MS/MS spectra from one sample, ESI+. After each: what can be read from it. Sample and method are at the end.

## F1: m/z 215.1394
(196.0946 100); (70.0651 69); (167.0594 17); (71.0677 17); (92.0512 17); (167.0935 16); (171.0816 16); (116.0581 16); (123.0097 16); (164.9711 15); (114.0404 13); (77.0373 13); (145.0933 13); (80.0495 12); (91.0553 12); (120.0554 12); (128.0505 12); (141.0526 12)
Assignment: Composition C10H19N2O3+; not identified further. A better scan would help confirm this. Some main peaks are unassigned, so the spectrum may be mixed. RT 8.1 min.

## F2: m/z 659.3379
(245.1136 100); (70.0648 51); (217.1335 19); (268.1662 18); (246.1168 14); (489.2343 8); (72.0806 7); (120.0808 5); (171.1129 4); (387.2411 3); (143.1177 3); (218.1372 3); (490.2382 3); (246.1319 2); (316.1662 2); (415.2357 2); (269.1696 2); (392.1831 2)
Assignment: [M+H]+ of C32H46N6O9; probably CC(NC(=O)C(N)C(C)C)C(=O)N1CCCC1C(=O)NC(Cc1ccccc1)C(=O)N1CCCC1C(=O)NC(CCC(=O)O)C(=O)O or a near isomer. Likely class: Carboxylic acids and derivatives. Confidence 0.73. RT 8.2 min.
Ranked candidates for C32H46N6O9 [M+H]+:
0.73 CC(NC(=O)C(N)C(C)C)C(=O)N1CCCC1C(=O)NC(Cc1ccccc1)C(=O)N1CCCC1C(=O)NC(CCC(=O)O)C(=O)O
0.27 not listed

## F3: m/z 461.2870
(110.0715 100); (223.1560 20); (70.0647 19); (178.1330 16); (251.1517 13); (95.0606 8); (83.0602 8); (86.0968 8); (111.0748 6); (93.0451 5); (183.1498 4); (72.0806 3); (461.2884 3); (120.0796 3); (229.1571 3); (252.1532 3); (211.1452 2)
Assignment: Small ions: 110.0715 C5H8N3+, 95.0606 C5H7N2+, 86.0968 C5H12N+, 83.0602 C4H7N2+, 70.0647 C4H8N+. Commonly read as 110.0715 (histidine immonium), 70.0647 (proline immonium), though other structures fit. Formula: undetermined. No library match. RT 8.1 min.

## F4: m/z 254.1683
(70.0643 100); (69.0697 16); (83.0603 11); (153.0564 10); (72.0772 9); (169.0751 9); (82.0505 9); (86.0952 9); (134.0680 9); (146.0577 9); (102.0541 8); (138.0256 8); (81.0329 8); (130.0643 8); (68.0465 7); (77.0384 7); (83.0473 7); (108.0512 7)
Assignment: Small ions: 83.0603 C4H7N2+, 77.0384 C6H5+, 69.0697 C5H9+. Formula: undetermined. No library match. RT 8.1 min.

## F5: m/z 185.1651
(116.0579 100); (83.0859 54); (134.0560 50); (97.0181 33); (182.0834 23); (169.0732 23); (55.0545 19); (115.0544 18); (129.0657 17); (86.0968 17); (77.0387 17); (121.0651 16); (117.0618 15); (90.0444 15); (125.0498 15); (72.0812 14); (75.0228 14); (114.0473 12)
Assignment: Tentative composition C10H21N2O+. The call may need more than this one scan. RT 8.0 min.

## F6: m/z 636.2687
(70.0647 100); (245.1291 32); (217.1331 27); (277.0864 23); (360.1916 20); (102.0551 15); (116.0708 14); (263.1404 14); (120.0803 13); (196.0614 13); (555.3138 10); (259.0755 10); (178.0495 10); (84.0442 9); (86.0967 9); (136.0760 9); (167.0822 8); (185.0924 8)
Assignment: Likely formula C29H41N5O9S ([M+H]+, ion C29H42N5O9S+). Likely class: Polypeptides. Confidence 0.86. RT 8.0 min.
Ranked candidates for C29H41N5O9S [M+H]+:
0.15 CS(=O)CCC(NC(=O)C(N)CCC(=O)O)C(=O)N1CCCC1C(=O)NC(Cc1ccccc1)C(=O)N1CCCC1C(=O)O (in silico)
0.85 not listed

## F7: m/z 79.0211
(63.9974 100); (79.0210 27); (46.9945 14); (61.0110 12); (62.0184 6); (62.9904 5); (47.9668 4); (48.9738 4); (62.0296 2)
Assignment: Mass differences fit H2O to 61.0110, CH4O to 46.9945. [M+H]+ of C2H6OS, probably Dimethyl sulfoxide, C[S+](C)[O-]. Confidence 0.78. RT 8.2 min.
Ranked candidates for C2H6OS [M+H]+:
0.78 Dimethyl sulfoxide, C[S+](C)[O-]
0.22 not listed

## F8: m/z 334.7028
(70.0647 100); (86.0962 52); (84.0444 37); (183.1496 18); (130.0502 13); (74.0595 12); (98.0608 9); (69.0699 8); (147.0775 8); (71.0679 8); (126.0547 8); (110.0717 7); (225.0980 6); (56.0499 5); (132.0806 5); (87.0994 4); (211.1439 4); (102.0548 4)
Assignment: Small ions: 130.0502 C5H8NO3+, 86.0962 C5H12N+, 84.0444 C4H6NO+, 74.0595 C3H8NO+, 70.0647 C4H8N+. Commonly read as 86.0962 (leucine or isoleucine immonium), 84.0444 (glutamate or glutamine fragment), 70.0647 (proline immonium), though other structures fit. Formula: undetermined. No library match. RT 8.1 min.

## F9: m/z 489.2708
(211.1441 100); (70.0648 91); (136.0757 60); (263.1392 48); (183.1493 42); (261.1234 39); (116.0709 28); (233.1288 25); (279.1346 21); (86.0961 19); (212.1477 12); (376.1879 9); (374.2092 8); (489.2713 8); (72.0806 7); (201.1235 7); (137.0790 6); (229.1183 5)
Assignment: Peaks explained: 263.1392 C14H19N2O3+, 261.1234 C14H17N2O3+, 211.1441 C11H19N2O2+, 183.1493 C10H19N2O+, 136.0757 C8H10NO+, 70.0648 C4H8N+. [M+H]+ of C25H36N4O6; a weak lead is CC(C)CC(N)C(=O)N1CCCC1C(=O)NC(Cc1ccc(O)cc1)C(=O)N1CCCC1C(=O)O or something close to it. Likely class: Polypeptides. Confidence 0.65. RT 8.0 min.
Ranked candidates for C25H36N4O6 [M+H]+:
0.65 CC(C)CC(N)C(=O)N1CCCC1C(=O)NC(Cc1ccc(O)cc1)C(=O)N1CCCC1C(=O)O
0.04 CCC(C)C(N)C(=O)N1CCCC1C(=O)NC(Cc1ccc(O)cc1)C(=O)N1CCCC1C(=O)O (in silico)
0.31 not listed

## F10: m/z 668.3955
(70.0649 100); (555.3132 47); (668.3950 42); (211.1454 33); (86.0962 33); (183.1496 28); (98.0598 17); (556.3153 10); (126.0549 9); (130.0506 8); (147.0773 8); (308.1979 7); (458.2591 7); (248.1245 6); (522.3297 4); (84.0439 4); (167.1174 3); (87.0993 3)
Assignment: [M+H]+ of C31H53N7O9; a weak lead is CCC(C)C(N)C(=O)N1CCCC1C(=O)N1CCCC1C(=O)NC(CC(C)C)C(=O)NC(C(=O)NC(CCC(N)=O)C(=O)O)C(C)O or something close to it. Likely class: Polypeptides. Confidence 0.52. RT 8.0 min.
Ranked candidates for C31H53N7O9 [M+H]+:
0.20 CCC(C)C(N)C(=O)N1CCCC1C(=O)N1CCCC1C(=O)NC(CC(C)C)C(=O)NC(C(=O)NC(CCC(N)=O)C(=O)O)C(C)O
0.80 not listed

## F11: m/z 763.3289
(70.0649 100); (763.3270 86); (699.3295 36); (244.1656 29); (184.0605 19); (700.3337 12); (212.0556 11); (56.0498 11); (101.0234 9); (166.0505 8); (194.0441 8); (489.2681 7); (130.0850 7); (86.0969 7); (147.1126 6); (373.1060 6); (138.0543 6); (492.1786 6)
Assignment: Small ions: 147.1126 C6H15N2O2+, 101.0234 C4H5O3+, 86.0969 C5H12N+, 70.0649 C4H8N+, 56.0498 C3H6N+. Commonly read as 70.0649 (proline immonium), though other structures fit. Formula: undetermined. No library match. RT 8.0 min.

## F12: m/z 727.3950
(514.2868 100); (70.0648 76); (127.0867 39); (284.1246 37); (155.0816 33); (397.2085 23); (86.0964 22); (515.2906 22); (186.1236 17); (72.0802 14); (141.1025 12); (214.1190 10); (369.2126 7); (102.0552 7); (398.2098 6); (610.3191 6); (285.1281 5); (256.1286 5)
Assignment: Small ions: 155.0816 C7H11N2O2+, 127.0867 C6H11N2O+, 86.0964 C5H12N+, 72.0802 C4H10N+, 70.0648 C4H8N+. Commonly read as 86.0964 (leucine or isoleucine immonium), 70.0648 (proline immonium), though other structures fit. Formula: undetermined. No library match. RT 8.1 min.

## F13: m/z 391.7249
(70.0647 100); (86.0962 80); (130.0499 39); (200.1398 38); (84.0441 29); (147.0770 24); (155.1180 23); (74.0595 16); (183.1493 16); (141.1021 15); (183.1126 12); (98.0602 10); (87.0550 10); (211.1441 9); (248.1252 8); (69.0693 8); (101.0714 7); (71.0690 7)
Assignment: Small ions: 147.0770 C5H11N2O3+, 130.0499 C5H8NO3+, 86.0962 C5H12N+, 84.0441 C4H6NO+, 70.0647 C4H8N+. Commonly read as 86.0962 (leucine or isoleucine immonium), 84.0441 (glutamate or glutamine fragment), 70.0647 (proline immonium), though other structures fit. Formula: undetermined. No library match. RT 8.0 min.

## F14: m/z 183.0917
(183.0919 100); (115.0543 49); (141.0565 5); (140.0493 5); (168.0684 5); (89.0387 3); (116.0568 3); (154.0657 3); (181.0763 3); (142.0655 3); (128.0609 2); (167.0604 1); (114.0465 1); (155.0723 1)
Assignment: [M+H]+ of C12H10N2, probably Harman, Cc1nccc2c1[nH]c1ccccc12. Likely class: Harmala alkaloids. Confidence 0.81. RT 8.0 min.
Ranked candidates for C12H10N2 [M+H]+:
0.81 Harman, Cc1nccc2c1[nH]c1ccccc12
0.19 not listed

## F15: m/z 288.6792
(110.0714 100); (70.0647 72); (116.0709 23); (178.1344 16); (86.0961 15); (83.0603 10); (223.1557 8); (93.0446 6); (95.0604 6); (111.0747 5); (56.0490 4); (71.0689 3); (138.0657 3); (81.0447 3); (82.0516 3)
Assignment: Small ions: 86.0961 C5H12N+, 83.0603 C4H7N2+, 70.0647 C4H8N+. Commonly read as 70.0647 (proline immonium), though other structures fit. Formula: undetermined. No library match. RT 8.1 min.

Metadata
Sample origin: Pseudomonas aeruginosa
Mass spectrometer: timsTOF Pro
Study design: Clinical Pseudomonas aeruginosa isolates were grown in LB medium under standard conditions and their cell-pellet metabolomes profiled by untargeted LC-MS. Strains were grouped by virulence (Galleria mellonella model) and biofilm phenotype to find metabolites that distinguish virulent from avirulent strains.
Sample: extract: methanol; medium: LB medium; strain: isolate F2059; time: grown to OD600 about 2; material: bacterial cell pellet; method: reversed-phase C18 LC-MS, ESI positive, timsTOF Pro
Dataset: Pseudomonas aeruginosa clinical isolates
